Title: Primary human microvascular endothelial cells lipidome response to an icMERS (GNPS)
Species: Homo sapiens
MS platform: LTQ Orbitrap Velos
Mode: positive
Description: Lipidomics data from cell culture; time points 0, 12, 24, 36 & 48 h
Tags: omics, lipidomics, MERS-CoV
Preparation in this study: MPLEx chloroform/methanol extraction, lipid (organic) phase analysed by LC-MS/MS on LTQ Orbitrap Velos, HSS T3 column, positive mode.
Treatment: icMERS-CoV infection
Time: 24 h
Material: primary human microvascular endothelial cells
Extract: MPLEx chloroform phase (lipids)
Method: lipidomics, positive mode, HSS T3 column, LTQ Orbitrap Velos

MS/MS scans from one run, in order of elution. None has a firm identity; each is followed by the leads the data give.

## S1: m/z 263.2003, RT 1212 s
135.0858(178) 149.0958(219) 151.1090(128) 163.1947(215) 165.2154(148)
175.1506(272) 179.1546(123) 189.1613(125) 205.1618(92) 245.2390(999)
Ion formula C17H27O2+; adduct and structure open. A better scan would help confirm this. Some main peaks are unassigned, so the spectrum may be mixed.

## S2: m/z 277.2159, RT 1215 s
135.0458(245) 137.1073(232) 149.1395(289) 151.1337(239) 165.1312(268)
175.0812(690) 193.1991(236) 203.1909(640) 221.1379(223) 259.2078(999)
Ion formula C18H29O2+; adduct and structure open. A better scan would help confirm this. Some main peaks are unassigned, so the spectrum may be mixed.

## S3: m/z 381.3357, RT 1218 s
95.0853(150) [C7H11+] 109.1011(456) [C8H13+] 123.1168(292) [C9H15+] 137.1326(151) [C10H17+] 149.0598(260)
151.1482(289) [C11H19+] 163.1483(134) [C12H19+] 191.1795(170) [C14H23+] 345.3154(223) [C24H41O+ loss of 2 H2O] 363.3256(999) [C24H43O2+ loss of H2O]
C24H45O3+; most likely C24H44O3 as [M+H]+. No structure assigned.

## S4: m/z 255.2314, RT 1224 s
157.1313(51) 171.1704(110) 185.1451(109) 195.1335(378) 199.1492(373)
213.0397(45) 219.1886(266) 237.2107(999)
Best ion formula, uncertain: C16H31O2+. Some main peaks are unassigned, so the spectrum may be mixed.

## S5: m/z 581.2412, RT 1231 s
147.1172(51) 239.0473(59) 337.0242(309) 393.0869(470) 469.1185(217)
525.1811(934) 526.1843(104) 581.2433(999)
Neutral losses: C4H8 to 525.1811. Fragments with one fitting formula: 147.1172 C11H15+. Formula: undetermined. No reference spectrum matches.

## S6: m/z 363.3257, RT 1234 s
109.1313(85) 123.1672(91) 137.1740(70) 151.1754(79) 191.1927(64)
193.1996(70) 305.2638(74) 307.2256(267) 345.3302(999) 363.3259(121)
Best ion formula, uncertain: C24H43O2+. A better scan would help confirm this. Some main peaks are unassigned, so the spectrum may be mixed.

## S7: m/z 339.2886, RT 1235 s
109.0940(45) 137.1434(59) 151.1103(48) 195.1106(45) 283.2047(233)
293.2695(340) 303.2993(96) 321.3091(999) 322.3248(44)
Best ion formula, uncertain: C21H39O3+. A better scan would help confirm this. Some main peaks are unassigned, so the spectrum may be mixed.

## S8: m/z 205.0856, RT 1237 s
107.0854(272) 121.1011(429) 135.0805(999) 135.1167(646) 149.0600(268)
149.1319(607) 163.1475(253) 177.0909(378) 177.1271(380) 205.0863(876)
Ion formula C12H13O3+; adduct and structure open.

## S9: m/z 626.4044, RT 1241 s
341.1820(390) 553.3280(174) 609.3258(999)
Ion formula C37H56NO7+; adduct and structure open. A better scan would help confirm this. Some main peaks are unassigned, so the spectrum may be mixed.

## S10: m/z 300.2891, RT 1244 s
95.0853(112) [C7H11+] 109.1010(70) [C8H13+] 123.1166(56) [C9H15+] 140.1434(45) [C9H18N+] 239.2366(103) [C16H31O+ loss of C2H7NO]
282.2791(328) [C18H36NO+ loss of H2O] 282.3152(43) 283.2632(872) [C18H35O2+ loss of NH3] 300.2902(999) [C18H38NO2+ precursor]
Tentatively Palmitoylethanolamide, CCCCCCCCCCCCCCCC(=O)NCCO or a related isomer (C18H37NO2, [M+H]+). Likely class: Organonitrogen compounds.
Chance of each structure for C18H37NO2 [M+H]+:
  Palmitoylethanolamide, CCCCCCCCCCCCCCCC(=O)NCCO, p=59%
  2-aminoethyl hexadecanoate, CCCCCCCCCCCCCCCC(=O)OCCN, p=3%
  other, p=38%

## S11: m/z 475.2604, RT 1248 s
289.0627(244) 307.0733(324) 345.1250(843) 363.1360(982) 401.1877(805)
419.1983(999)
Neutral losses: C4H8 to 419.1983. Formula candidates: C27H40O5P+ (score 0.56, explains 94%). The first would be C27H39O5P as [M+H]+. Under C27H40O5P+: fragments: 419.1983 C23H32O5P+, 401.1877 C23H30O4P+, 363.1360 C19H24O5P+, 345.1250 C19H22O4P+, 307.0733 C15H16O5P+, 289.0627 C15H14O4P+. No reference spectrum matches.

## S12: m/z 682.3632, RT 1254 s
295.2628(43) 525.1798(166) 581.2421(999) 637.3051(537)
Neutral losses: C2H7N to 637.3051. Formula candidates: C31H56NO15+ (score 0.82, explains 100%). Under C31H56NO15+: main product ions: 637.3051 C29H49O15+, 581.2421 C25H41O15+, 525.1798 C21H33O15+, 295.2628 C19H35O2+. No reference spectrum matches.

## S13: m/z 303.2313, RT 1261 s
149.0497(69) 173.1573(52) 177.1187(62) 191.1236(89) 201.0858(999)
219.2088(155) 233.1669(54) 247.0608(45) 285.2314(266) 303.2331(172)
Ion formula C20H31O2+; adduct and structure open. A better scan would help confirm this. Some main peaks are unassigned, so the spectrum may be mixed.

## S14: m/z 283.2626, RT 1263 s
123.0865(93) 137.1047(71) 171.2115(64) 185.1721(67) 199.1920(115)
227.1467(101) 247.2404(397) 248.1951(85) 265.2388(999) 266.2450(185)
Best ion formula, uncertain: C18H35O2+. Some main peaks are unassigned, so the spectrum may be mixed.

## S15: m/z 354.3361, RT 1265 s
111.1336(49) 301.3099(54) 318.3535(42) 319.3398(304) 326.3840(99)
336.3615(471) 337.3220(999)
Best ion formula, uncertain: C22H44NO2+. Some main peaks are unassigned, so the spectrum may be mixed.

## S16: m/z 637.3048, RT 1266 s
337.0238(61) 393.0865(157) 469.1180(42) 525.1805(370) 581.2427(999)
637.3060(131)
Neutral losses: C4H8 to 581.2427. Formula candidates: C29H49O15+ (score 0.84, explains 96%). The first would be C29H48O15 as [M+H]+. Under C29H49O15+: fragment formulas: 581.2427 C25H41O15+, 525.1805 C21H33O15+, 469.1180 C17H25O15+, 393.0865 C11H21O15+, 337.0238 C7H13O15+. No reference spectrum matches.

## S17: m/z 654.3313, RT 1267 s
217.0575(44) 393.0861(69) [C15H23O8P2+] 469.0854(73) 485.4415(49) 525.1780(299) [C25H35O8P2+]
542.1836(41) 581.2421(999) [C29H43O8P2+ loss of C4H11N] 618.0345(43) 637.3036(396) [C33H51O8P2+ loss of NH3]
Best ion formula, uncertain: C33H54NO8P2+.
Chance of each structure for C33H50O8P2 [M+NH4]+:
  CC(C)(C)c1ccc(OP2(=O)OCC3(CO2)COP(=O)(Oc2ccc(C(C)(C)C)cc2C(C)(C)C)OC3)c(C(C)(C)C)c1, p=33%
  other, p=67%

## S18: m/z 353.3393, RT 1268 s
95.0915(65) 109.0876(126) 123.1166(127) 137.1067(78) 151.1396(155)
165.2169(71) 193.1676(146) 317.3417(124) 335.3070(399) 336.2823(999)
Best ion formula, uncertain: C23H45O2+. A better scan would help confirm this. Some main peaks are unassigned, so the spectrum may be mixed.

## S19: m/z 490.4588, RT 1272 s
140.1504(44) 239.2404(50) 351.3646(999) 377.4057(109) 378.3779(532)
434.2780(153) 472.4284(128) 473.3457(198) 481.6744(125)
Ion formula C28H56N7+; adduct and structure open. A better scan would help confirm this. Some main peaks are unassigned, so the spectrum may be mixed.

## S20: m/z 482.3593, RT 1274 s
104.1068(999) [C5H14NO+] 184.0734(164) [C5H15NO4P+] 482.3596(968) [C24H53NO6P+ precursor]
Likely the lipid LPC O-16:0 (C24H52NO6P, [M+H]+).

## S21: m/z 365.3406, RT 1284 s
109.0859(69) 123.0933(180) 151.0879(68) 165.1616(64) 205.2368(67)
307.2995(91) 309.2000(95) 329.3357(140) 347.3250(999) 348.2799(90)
Ion formula C24H45O2+; adduct and structure open. A better scan would help confirm this.

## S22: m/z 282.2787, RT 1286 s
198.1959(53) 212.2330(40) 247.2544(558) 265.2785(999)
Best ion formula, uncertain: C18H36NO+.

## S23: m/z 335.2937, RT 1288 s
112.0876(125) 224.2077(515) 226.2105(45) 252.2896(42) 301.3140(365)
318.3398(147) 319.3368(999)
Ion formula C22H39O2+; adduct and structure open. A better scan would help confirm this. Some main peaks are unassigned, so the spectrum may be mixed.

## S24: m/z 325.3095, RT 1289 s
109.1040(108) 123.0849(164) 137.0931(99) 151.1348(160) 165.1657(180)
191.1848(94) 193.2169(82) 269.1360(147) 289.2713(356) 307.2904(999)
Ion formula C21H41O2+; adduct and structure open. A better scan would help confirm this. Some main peaks are unassigned, so the spectrum may be mixed.

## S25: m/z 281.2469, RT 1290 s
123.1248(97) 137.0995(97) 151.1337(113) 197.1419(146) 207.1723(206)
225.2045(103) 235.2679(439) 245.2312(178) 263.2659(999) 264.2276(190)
Ion formula C18H33O2+; adduct and structure open. A better scan would help confirm this. Some main peaks are unassigned, so the spectrum may be mixed.

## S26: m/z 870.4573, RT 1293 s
107.0490(78) [C7H7O+] 133.0649(137) [C9H9O+] 135.0805(999) [C9H11O+] 173.0962(215) [C12H13O+] 191.1067(91) [C12H15O2+]
285.1486(518) [C18H21O3+] 309.2789(78) [C20H37O2+] 325.1798(681) [C21H25O3+] 569.2901(267) [C36H41O6+] 609.3217(230) [C39H45O6+]
C54H64NO9+; most likely C54H60O9 as [M+NH4]+. No structure assigned.
Chance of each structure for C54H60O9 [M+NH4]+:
  CC1(C)c2ccc(cc2)OCC(O)COc2ccc(cc2)C(C)(C)c2ccc(cc2)OCC(O)COc2ccc(cc2)C(C)(C)c2ccc(cc2)OCC(O)COc2ccc1cc2, p=16%
  CC(C)(c1ccc(O)cc1)c1ccc(OCC(O)COc2ccc(C(C)(C)c3ccc(OCC(O)COc4ccc(C(C)(C)c5ccc(OCC6CO6)cc5)cc4)cc3)cc2)cc1 (in silico), p=6%
  C=C(C)c1ccccc1OCC(O)COc1ccc(C(C)(C)c2ccc(OCC(O)COc3ccc(C(C)(C)c4ccc(OCC(O)COc5ccccc5)cc4)cc3)cc2)cc1 (in silico), p=3%
  other, p=75%

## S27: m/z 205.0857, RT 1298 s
121.1009(251) [C9H13+ loss of C3O3] 135.0804(999) [C9H11O+ loss of C3H2O2] 135.1171(428) 149.0602(227) [C9H9O2+ loss of C3H4O] 149.0956(251) [C10H13O+ loss of C2O2]
149.1328(526) 163.1116(276) 177.0907(314) [C11H13O2+ loss of CO] 177.1276(339) 205.0876(490) [C12H13O3+ precursor]
Best ion formula, uncertain: C12H13O3+.

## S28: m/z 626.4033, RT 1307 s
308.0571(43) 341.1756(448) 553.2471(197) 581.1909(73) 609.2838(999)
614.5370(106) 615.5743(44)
Ion formula C37H56NO7+; adduct and structure open. A better scan would help confirm this. Some main peaks are unassigned, so the spectrum may be mixed.

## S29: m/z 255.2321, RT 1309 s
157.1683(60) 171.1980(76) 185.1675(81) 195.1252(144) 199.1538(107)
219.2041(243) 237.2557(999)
Best ion formula, uncertain: C16H31O2+. A better scan would help confirm this. Some main peaks are unassigned, so the spectrum may be mixed.

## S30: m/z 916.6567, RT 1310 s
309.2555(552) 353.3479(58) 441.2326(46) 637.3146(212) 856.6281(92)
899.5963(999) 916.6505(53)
Best ion formula, uncertain: C46H94NO16+. A better scan would help confirm this. Some main peaks are unassigned, so the spectrum may be mixed.

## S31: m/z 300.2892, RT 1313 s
95.0853(146) [C7H11+] 97.1010(51) [C7H13+] 109.1012(105) [C8H13+] 123.1168(60) [C9H15+] 140.1437(41) [C9H18N+]
239.2374(97) [C16H31O+ loss of C2H7NO] 282.2793(379) [C18H36NO+ loss of H2O] 283.2633(999) [C18H35O2+ loss of NH3] 300.2902(768) [C18H38NO2+ precursor]
Tentatively Palmitoylethanolamide, CCCCCCCCCCCCCCCC(=O)NCCO or a related isomer (C18H37NO2, [M+H]+). Likely class: Organonitrogen compounds.
Chance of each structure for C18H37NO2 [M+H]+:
  Palmitoylethanolamide, CCCCCCCCCCCCCCCC(=O)NCCO, p=59%
  2-aminoethyl hexadecanoate, CCCCCCCCCCCCCCCC(=O)OCCN, p=3%
  other, p=38%

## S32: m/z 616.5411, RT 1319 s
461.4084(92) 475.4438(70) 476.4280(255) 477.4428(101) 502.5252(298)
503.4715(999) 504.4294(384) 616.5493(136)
Likely inorganic or metal-containing ion. A better scan would help confirm this.

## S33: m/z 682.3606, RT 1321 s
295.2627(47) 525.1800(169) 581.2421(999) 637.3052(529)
Neutral losses: C2H7N to 637.3052. Formula candidates: C31H56NO15+ (score 0.26, explains 100%); C35H56NO10S+ (score 0.09, explains 100%). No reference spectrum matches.

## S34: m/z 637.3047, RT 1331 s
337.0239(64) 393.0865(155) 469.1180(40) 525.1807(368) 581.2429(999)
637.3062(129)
Neutral losses: C4H8 to 581.2429. Formula candidates: C29H49O15+ (score 0.82, explains 96%). The first would be C29H48O15 as [M+H]+. Under C29H49O15+: assigned ions: 581.2429 C25H41O15+, 525.1807 C21H33O15+, 469.1180 C17H25O15+, 393.0865 C11H21O15+, 337.0239 C7H13O15+. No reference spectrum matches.
